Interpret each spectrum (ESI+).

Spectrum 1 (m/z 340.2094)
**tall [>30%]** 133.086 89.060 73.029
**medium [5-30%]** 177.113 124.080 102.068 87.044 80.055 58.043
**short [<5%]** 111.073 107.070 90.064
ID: Formula candidates: C18H30NO5+ (77% of fragment height). Fragments with one fitting formula: 89.060 C4H9O2+, 87.044 C4H7O2+, 73.029 C3H5O2+. Often a marker: 89.060 (polyethylene glycol unit); isomers are possible. It comes off at 3.5 min.

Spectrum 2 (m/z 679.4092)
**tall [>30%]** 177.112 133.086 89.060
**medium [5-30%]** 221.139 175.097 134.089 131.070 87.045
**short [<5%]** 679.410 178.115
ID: [M+H]+ of C30H62O16; best candidate, uncertain: HO-PEG15-OH, OCCOCCOCCOCCOCCOCCOCCOCCOCCOCCOCCOCCOCCOCCOCCO. Class: Organooxygen compounds. Estimated probability 0.69. It comes off at 3.5 min.
Possible structures for C30H62O16 [M+H]+ (probability): 69% HO-PEG15-OH, OCCOCCOCCOCCOCCOCCOCCOCCOCCOCCOCCOCCOCCOCCOCCO; 31% none of these
Annotated peaks: 679.410 = precursor; 221.139 = C10H21O5+; 177.112 = C8H17O4+; 175.097 = C8H15O4+; 133.086 = C6H13O3+; 131.070 = C6H11O3+; 89.060 = C4H9O2+; 87.045 = C4H7O2+

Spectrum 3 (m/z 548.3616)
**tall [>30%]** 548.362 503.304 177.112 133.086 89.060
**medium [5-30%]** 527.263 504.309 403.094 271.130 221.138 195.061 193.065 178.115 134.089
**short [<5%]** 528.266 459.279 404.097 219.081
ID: Likely formula C24H50O12 ([M+NH4]+, ion C24H54NO12+). A better scan would help confirm this. Estimated probability 0.74. It comes off at 3.2 min.
Possible structures for C24H50O12 [M+NH4]+ (probability): 12% CCOCCOCCOCCOCCOCCOCCOCCOCCOCCOCCOCCO (in silico); 88% none of these
Annotated peaks: 548.362 = precursor; 503.304 = C22H47O12+; 459.279 = C20H43O11+; 221.138 = C10H21O5+; 219.081 = C16H11O+; 193.065 = C14H9O+; 177.112 = C8H17O4+; 133.086 = C6H13O3+; 89.060 = C4H9O2+

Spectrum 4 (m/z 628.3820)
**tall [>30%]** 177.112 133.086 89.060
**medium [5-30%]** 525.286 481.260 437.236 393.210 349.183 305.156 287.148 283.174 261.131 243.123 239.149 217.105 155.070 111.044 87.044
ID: Formula candidates: C36H54NO8+ (96% of fragment height). Fragments with one fitting formula: 89.060 C4H9O2+, 87.044 C4H7O2+. Often a marker: 89.060 (polyethylene glycol unit); isomers are possible. It comes off at 3.8 min.

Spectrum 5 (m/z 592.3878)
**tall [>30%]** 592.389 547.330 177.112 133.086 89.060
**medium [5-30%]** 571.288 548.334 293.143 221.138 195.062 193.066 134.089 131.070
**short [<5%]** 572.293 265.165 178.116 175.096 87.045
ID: Likely formula C26H54O13 ([M+NH4]+, ion C26H58NO13+). Estimated probability 0.74. It comes off at 3.3 min.
Possible structures for C26H54O13 [M+NH4]+ (probability): 30% CCOCCOCCOCCOCCOCCOCCOCCOCCOCCOCCOCCOCCO; 5% OCCOCCOCCOCCOCCOCCCCOCCOCCOCCOCCOCCOCCO; 65% none of these
Annotated peaks: 592.389 = precursor; 547.330 = C24H51O13+; 221.138 = C10H21O5+; 193.066 = C14H9O+; 177.112 = C8H17O4+; 133.086 = C6H13O3+; 131.070 = C6H11O3+; 89.060 = C4H9O2+; 87.045 = C4H7O2+

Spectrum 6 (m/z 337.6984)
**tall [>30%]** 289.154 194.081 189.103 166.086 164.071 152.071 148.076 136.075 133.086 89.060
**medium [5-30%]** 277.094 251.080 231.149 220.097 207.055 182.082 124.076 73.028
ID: Fragments with one fitting formula: 89.060 C4H9O2+, 73.028 C3H5O2+. Often a marker: 89.060 (polyethylene glycol unit); isomers are possible. It comes off at 3.5 min.

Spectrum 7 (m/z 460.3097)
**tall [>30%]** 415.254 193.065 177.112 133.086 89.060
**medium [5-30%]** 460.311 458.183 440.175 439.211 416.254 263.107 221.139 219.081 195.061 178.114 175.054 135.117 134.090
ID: Likely formula C20H42O10 ([M+NH4]+, ion C20H46NO10+). Estimated probability 0.83. It comes off at 3.0 min.
Possible structures for C20H42O10 [M+NH4]+ (probability): 54% PEG-10EO, CCOCCOCCOCCOCCOCCOCCOCCOCCOCCO; 46% none of these
Annotated peaks: 460.311 = precursor; 415.254 = C18H39O10+; 221.139 = C10H21O5+; 177.112 = C8H17O4+; 135.117 = C10H15+; 133.086 = C6H13O3+; 89.060 = C4H9O2+

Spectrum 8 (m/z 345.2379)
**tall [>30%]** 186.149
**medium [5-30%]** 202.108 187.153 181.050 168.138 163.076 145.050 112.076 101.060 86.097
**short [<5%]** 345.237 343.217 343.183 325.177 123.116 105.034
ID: Likely formula C17H32N2O5 ([M+H]+, ion C17H33N2O5+). Class: Carboxylic acids and derivatives. Estimated probability 0.76. It comes off at 2.9 min.
Annotated peaks: 345.237 = precursor; 202.108 = C9H16NO4+; 186.149 = C10H20NO2+; 181.050 = C9H9O4+; 168.138 = C10H18NO+; 163.076 = C10H11O2+; 145.050 = C6H9O4+; 112.076 = C6H10NO+; 101.060 = C5H9O2+; 86.097 = C5H12N+

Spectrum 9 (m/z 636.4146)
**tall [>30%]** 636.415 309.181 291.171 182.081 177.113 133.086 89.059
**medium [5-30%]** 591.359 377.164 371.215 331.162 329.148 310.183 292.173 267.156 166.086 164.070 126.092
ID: Neutral losses: C2H7N to 591.359. Fragments with one fitting formula: 89.059 C4H9O2+. Often a marker: 89.059 (polyethylene glycol unit); isomers are possible. It comes off at 3.4 min.

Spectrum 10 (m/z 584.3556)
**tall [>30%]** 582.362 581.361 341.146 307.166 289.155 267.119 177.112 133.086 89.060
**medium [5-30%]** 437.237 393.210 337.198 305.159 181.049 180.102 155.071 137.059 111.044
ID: Fragments with one fitting formula: 89.060 C4H9O2+. Often a marker: 89.060 (polyethylene glycol unit); isomers are possible. It comes off at 3.8 min.

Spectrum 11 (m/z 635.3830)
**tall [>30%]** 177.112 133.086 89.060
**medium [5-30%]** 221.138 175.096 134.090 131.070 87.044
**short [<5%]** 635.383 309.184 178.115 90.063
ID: [M+H]+ of C28H58O15, probably HO-PEG14-OH, OCCOCCOCCOCCOCCOCCOCCOCCOCCOCCOCCOCCOCCOCCO. Estimated probability 0.81. It comes off at 3.4 min.
Possible structures for C28H58O15 [M+H]+ (probability): 81% HO-PEG14-OH, OCCOCCOCCOCCOCCOCCOCCOCCOCCOCCOCCOCCOCCOCCO; 19% none of these
Annotated peaks: 635.383 = precursor; 221.138 = C10H21O5+ (*CCOCCOCCOCCOCCO); 177.112 = C8H17O4+ (*CCOCCOCCOCCO); 175.096 = C8H15O4+; 133.086 = C6H13O3+ (*CCOCCOCCO); 131.070 = C6H11O3+; 89.060 = C4H9O2+ (*CCOCCO); 87.044 = C4H7O2+

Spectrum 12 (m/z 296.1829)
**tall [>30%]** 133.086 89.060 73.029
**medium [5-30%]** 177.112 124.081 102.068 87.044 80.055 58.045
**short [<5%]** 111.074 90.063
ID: Formula candidates: C16H26NO4+ (70% of fragment height). Top candidate: [M+H]+ of C16H25NO4. Under C16H26NO4+: main product ions: 87.044 C4H7O2+, 73.029 C3H5O2+. It comes off at 3.4 min.

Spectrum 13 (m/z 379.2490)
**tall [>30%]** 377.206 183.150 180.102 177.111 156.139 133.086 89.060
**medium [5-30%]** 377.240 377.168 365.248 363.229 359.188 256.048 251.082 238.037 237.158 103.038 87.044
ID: Fragments with one fitting formula: 103.038 C4H7O3+, 89.060 C4H9O2+, 87.044 C4H7O2+. Often a marker: 89.060 (polyethylene glycol unit); isomers are possible. It comes off at 3.6 min.

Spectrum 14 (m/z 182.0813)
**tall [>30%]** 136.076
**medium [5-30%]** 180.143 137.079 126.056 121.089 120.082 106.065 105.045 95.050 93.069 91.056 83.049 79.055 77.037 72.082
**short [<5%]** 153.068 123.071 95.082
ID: Likely formula C9H11NO3 ([M+H]+, ion C9H12NO3+). Estimated probability 0.84. It comes off at 3.8 min.
Annotated peaks: 136.076 = C8H10NO+; 126.056 = C6H8NO2+; 120.082 = C8H10N+; 106.065 = C7H8N+; 95.050 = C6H7O+; 93.069 = C7H9+; 91.056 = C7H7+; 83.049 = C5H7O+; 79.055 = C6H7+

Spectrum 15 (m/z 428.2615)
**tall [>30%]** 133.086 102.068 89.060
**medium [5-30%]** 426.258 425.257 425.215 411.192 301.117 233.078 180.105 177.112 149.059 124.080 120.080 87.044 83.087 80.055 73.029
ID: Fragments with one fitting formula: 89.060 C4H9O2+, 87.044 C4H7O2+, 83.087 C6H11+, 73.029 C3H5O2+. Often a marker: 89.060 (polyethylene glycol unit); isomers are possible. It comes off at 3.8 min.

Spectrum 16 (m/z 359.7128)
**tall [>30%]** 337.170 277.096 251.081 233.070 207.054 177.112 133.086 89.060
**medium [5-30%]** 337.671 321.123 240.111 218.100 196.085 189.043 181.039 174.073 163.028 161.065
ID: Fragments with one fitting formula: 89.060 C4H9O2+. Often a marker: 89.060 (polyethylene glycol unit); isomers are possible. It comes off at 3.5 min.

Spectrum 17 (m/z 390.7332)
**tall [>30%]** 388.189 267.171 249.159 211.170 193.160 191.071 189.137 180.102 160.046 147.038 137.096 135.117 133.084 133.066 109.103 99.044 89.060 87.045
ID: Fragments with one fitting formula: 109.103 C8H13+, 89.060 C4H9O2+, 87.045 C4H7O2+. Often a marker: 89.060 (polyethylene glycol unit); isomers are possible. It comes off at 3.6 min.

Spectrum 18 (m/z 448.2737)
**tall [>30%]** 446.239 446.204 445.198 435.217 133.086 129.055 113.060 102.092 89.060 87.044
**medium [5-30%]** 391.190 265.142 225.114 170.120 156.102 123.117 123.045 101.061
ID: Fragments with one fitting formula: 170.120 C9H16NO2+, 89.060 C4H9O2+, 87.044 C4H7O2+. Often a marker: 89.060 (polyethylene glycol unit); isomers are possible. It comes off at 2.9 min.

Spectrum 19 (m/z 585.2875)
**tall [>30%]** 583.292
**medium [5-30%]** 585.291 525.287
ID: Best ion formula, uncertain: C24H50KO13+. This ion alone may not settle the call. Much of the strong signal is not assigned to this ion. It comes off at 3.3 min.

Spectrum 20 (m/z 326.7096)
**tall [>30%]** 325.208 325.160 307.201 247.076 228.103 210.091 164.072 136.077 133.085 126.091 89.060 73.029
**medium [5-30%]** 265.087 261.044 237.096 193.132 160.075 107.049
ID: Fragments with one fitting formula: 89.060 C4H9O2+, 73.029 C3H5O2+. Often a marker: 89.060 (polyethylene glycol unit); isomers are possible. It comes off at 3.5 min.

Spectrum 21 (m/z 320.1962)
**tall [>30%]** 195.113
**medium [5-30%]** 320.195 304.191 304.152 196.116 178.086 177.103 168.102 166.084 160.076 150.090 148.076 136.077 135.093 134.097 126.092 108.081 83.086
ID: Formula candidates: C17H26N3O3+ (79% of fragment height). Fragments with one fitting formula: 134.097 C9H12N+, 83.086 C6H11+. It comes off at 3.3 min.

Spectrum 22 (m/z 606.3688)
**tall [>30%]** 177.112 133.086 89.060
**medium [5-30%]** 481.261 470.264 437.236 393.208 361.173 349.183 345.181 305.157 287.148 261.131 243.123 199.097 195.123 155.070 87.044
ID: Fragments with one fitting formula: 89.060 C4H9O2+, 87.044 C4H7O2+. Often a marker: 89.060 (polyethylene glycol unit); isomers are possible. It comes off at 3.8 min.

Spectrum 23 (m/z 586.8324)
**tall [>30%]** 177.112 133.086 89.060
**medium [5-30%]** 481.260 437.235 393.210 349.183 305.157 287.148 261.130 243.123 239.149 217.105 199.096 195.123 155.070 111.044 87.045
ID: Fragments with one fitting formula: 89.060 C4H9O2+, 87.045 C4H7O2+. Often a marker: 89.060 (polyethylene glycol unit); isomers are possible. It comes off at 3.8 min.

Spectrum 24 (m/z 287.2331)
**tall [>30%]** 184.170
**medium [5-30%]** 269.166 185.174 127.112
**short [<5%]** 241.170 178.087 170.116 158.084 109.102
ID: [M+H]+ of C15H30N2O3, probably carboxymethyl-dimethyl-[3-(octanoylamino)propyl]azanium, CCCCCCCC(=O)NCCC[N+](C)(C)CC(=O)[O-]. Estimated probability 0.80. It comes off at 3.7 min.
Possible structures for C15H30N2O3 [M+H]+ (probability): 80% carboxymethyl-dimethyl-[3-(octanoylamino)propyl]azanium, CCCCCCCC(=O)NCCC[N+](C)(C)CC(=O)[O-]; 20% none of these
Annotated peaks: 184.170 = C11H22NO+ (*CCCNC(=O)CCCCCCC); 127.112 = C8H15O+ (*C(=O)CCCCCCC)

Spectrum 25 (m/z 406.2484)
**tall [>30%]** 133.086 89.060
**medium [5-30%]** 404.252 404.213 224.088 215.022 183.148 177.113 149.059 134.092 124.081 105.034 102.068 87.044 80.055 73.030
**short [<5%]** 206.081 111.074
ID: Fragments with one fitting formula: 89.060 C4H9O2+, 87.044 C4H7O2+, 73.030 C3H5O2+. Often a marker: 89.060 (polyethylene glycol unit); isomers are possible. It comes off at 3.7 min.

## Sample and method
Source: Homo sapiens
MS platform: impact
Sample: clinical group: healthy; method: C18 reverse phase, positive ESI, Bruker Maxis Impact; extract: methanol-water (1:1); material: feces
Dataset: SEED Grants - - Fecal
